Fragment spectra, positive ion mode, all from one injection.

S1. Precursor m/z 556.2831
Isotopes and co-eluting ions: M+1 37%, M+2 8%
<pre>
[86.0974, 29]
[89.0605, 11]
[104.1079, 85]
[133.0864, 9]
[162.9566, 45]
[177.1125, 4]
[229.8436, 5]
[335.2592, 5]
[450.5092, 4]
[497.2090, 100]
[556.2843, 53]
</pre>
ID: Probably LPC 18:3, C26H48NO7P, as [M+K]+. Another ion of the same compound would help confirm this. Elutes at 88 s. Collision energy 25.
Annotated peaks: 86.0974 C5H12N+ | 104.1079 C5H14NO+ | 162.9566 C2H5KO4P+ | 497.2090 C23H39KO7P+ (C3H9N lost) | 556.2843 C26H48KNO7P+ (precursor)

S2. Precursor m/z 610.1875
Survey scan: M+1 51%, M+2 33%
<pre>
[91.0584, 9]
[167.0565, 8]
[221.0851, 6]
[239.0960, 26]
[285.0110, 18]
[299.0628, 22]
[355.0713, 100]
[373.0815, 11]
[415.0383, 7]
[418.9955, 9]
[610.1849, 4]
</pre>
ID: Reads as siloxane background ion. Elutes at 77 s. Collision energy 25.

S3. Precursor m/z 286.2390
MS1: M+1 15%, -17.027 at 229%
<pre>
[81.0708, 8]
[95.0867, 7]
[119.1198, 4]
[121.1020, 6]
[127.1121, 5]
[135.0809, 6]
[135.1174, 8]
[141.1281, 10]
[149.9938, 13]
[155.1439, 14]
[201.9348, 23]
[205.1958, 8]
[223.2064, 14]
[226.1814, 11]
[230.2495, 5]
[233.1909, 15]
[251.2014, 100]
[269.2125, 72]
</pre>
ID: The ion is C16H32NO3+. Elutes at 80 s. Collision energy 25.

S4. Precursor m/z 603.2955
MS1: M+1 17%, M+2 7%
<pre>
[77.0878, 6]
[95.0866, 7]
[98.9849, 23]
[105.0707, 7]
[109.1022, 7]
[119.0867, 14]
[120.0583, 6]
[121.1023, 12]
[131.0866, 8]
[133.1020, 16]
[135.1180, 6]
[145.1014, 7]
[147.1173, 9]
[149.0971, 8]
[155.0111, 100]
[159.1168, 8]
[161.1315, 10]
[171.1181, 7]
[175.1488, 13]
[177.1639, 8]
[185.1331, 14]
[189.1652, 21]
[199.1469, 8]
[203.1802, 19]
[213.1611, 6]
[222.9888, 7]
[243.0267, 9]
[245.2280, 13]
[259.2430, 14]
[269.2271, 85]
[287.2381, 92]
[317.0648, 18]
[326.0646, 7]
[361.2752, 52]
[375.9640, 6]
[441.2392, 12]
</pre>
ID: Tentative composition C29H48O11P+. Elutes at 84 s. Collision energy 25.
Annotated peaks: 95.0866 C7H11+ | 98.9849 H4O4P+ | 105.0707 C8H9+ | 109.1022 C8H13+ | 119.0867 C9H11+ | 121.1023 C9H13+ | 131.0866 C10H11+ | 133.1020 C10H13+ | 135.1180 C10H15+ | 145.1014 C11H13+ | 147.1173 C11H15+ | 149.0971 C10H13O+ | 155.0111 C3H8O5P+ | 171.1181 C13H15+ | 175.1488 C13H19+ | 185.1331 C14H17+ | 189.1652 C14H21+ | 203.1802 C15H23+ | 245.2280 C18H29+ | 317.0648 C9H18O10P+

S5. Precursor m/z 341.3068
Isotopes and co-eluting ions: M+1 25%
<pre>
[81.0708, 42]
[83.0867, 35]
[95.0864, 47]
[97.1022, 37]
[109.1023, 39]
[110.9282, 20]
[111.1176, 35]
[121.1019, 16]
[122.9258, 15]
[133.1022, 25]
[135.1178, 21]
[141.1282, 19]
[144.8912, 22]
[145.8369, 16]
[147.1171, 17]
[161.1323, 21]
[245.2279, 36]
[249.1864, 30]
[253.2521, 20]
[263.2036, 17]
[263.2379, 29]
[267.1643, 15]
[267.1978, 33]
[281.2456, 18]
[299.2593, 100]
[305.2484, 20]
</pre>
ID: Small ions: 135.1178 C10H15+, 133.1022 C10H13+, 121.1019 C9H13+, 111.1176 C8H15+, 109.1023 C8H13+, 97.1022 C7H13+, 95.0864 C7H11+, 83.0867 C6H11+, 81.0708 C6H9+. Elutes at 79 s. Collision energy 25.

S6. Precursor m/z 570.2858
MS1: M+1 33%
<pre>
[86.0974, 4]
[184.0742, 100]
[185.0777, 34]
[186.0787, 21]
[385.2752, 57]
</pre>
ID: The ion is C28H45NO9P+. A better scan would help confirm this. Elutes at 89 s. Collision energy 25.

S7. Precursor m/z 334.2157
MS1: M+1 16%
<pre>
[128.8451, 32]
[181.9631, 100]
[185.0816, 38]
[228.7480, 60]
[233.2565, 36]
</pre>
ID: The ion is C18H33KNO2+. Another ion of the same compound would help confirm this. Elutes at 77 s. Collision energy 25.

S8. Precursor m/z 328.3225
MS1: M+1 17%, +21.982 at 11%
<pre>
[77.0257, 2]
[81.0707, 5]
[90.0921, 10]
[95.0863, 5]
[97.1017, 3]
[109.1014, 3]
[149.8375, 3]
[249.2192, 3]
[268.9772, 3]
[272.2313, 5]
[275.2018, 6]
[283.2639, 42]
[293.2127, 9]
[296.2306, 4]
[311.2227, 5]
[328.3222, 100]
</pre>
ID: The ion is C20H42NO2+. Another ion of the same compound would help confirm this. Elutes at 86 s. Collision energy 25.

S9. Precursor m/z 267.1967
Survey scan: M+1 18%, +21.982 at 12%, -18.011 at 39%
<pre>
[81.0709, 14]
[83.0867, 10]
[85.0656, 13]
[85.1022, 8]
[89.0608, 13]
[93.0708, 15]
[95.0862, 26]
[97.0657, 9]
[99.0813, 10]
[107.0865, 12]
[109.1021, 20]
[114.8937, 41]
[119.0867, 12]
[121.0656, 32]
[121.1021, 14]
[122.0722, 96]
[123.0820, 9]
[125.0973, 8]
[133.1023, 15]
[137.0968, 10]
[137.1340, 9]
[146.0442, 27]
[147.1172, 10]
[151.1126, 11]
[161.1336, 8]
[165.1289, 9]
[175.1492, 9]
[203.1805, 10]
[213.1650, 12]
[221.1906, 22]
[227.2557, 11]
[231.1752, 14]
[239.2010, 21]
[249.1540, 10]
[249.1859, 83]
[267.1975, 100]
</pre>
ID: The ion is C16H27O3+. Elutes at 78 s. Collision energy 25.

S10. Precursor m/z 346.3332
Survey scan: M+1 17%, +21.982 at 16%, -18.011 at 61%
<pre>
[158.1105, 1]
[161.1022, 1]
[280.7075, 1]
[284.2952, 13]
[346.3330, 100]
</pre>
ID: The ion is C20H44NO3+. A better scan would help confirm this. Elutes at 89 s. Collision energy 25.

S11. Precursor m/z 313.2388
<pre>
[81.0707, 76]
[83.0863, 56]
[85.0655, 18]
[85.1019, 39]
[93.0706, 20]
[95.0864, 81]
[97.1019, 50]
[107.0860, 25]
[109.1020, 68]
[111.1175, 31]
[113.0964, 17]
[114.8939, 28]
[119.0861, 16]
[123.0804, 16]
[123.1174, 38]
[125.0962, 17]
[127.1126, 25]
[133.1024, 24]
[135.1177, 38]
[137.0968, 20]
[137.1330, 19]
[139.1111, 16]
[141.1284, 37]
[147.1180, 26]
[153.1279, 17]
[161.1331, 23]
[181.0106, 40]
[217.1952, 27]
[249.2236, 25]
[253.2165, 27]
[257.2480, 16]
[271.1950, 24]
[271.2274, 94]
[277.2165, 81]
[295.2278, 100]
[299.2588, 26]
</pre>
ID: The ion is C18H33O4+. The spectrum may be mixed. Elutes at 87 s. Collision energy 25.
Annotated peaks: 81.0707 C6H9+ | 83.0863 C6H11+ | 85.0655 C5H9O+ | 85.1019 C6H13+ | 93.0706 C7H9+ | 95.0864 C7H11+ | 97.1019 C7H13+ | 107.0860 C8H11+ | 109.1020 C8H13+ | 111.1175 C8H15+ | 113.0964 C7H13O+ | 119.0861 C9H11+ | 123.1174 C9H15+ | 125.0962 C8H13O+ | 127.1126 C8H15O+ | 133.1024 C10H13+ | 135.1177 C10H15+ | 137.0968 C9H13O+ | 137.1330 C10H17+ | 141.1284 C9H17O+ | 147.1180 C11H15+ | 153.1279 C10H17O+ | 161.1331 C12H17+ | 249.2236 C17H29O+ (CH2O2 + H2O lost)

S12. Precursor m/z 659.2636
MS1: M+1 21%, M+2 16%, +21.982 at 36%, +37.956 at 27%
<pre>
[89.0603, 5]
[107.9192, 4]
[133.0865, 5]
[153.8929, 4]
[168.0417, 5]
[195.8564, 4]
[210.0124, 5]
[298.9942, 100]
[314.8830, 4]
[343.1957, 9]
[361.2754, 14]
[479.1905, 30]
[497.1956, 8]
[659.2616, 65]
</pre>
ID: A weak lead: LPI 20:4, C29H49O12P, [M+K]+. Another ion of the same compound would help confirm this. Elutes at 82 s. Collision energy 25.
Annotated peaks: 89.0603 C4H9O2+ | 133.0865 C6H13O3+ | 298.9942 C6H13KO9P+ | 361.2754 C23H37O3+ | 497.1956 C19H39KO10P+ | 659.2616 C29H49KO12P+ (precursor)

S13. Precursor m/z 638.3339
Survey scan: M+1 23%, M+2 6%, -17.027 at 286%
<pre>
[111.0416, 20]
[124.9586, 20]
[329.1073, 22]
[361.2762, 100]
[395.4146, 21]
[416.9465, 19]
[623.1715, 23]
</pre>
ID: Tentative composition C29H53NO12P+. Elutes at 83 s. Collision energy 25.
Annotated peaks: 329.1073 C21H15NO3+• | 361.2762 C23H37O3+

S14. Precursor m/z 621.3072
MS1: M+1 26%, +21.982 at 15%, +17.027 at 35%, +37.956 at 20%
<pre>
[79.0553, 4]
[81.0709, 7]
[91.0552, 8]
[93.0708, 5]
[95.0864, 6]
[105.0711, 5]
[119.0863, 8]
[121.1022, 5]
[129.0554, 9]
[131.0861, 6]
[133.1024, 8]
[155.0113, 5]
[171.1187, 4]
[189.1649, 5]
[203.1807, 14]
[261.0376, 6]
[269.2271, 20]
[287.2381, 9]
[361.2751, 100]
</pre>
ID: The ion is C29H50O12P+. Elutes at 83 s. Collision energy 25.

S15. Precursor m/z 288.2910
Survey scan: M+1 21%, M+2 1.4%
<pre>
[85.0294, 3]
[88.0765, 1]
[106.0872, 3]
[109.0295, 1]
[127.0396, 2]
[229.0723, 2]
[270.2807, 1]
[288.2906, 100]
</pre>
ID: The ion is C17H38NO2+. Elutes at 81 s. Collision energy 25.

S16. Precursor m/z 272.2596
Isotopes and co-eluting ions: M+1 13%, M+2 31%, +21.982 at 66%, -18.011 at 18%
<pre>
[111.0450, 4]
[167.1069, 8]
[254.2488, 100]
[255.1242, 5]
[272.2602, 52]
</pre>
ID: The ion is C16H34NO2+. A better scan would help confirm this. Elutes at 84 s. Collision energy 25.

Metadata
Organism or sample type: Mus musculus
Mass spectrometer: Thermo Q Exactive Plus Orbitrap
Sample: material: liver; method: positive mode, reversed phase C18; genotype: LBP overexpression knock-in (LBP KI/KI); treatment: high-fat diet; time: 16 weeks; chromatography: Reversed phase; ACQUITY UPLC CSH C18 (100 x 2.1mm,1.7um)
Project: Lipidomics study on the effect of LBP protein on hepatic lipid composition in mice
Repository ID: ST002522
